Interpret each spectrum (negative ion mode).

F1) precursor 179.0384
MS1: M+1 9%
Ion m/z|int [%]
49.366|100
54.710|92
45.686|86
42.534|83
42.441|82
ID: Ion formula probably C6H11O4S-. A better scan would help confirm this. Some main peaks are unassigned, so the spectrum may be mixed. Elutes at 1089 s. Collision energy 77.

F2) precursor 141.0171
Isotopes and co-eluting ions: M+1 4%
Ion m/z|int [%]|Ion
59.014|100|C2H3O2- (loss of C2H3NaO2)
ID: Ion formula probably C4H6NaO4-. This ion alone may not settle the call. Confidence 0.75. Elutes at 1089 s. Collision energy 77.

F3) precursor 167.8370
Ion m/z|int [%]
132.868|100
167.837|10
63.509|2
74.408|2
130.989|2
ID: Reads as inorganic or metal-containing ion. A better scan would help confirm this. Confidence 0.78. Elutes at 1088 s. Collision energy 77.

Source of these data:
MS platform: Thermo Orbitrap Exploris 240
Run type: pooled QC
Run details: material: Bacterial cells
Study: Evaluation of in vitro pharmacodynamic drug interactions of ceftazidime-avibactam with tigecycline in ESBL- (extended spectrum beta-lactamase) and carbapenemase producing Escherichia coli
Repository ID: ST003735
